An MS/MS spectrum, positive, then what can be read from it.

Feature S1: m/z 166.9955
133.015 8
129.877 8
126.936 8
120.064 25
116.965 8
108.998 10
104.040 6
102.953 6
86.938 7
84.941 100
Likely inorganic or metal-containing ion. Eluted at 1.4 min.

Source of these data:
Instrument: maXis
Study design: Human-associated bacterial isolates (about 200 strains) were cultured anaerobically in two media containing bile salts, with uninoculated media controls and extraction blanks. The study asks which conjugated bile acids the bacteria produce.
Run type: blank
Method: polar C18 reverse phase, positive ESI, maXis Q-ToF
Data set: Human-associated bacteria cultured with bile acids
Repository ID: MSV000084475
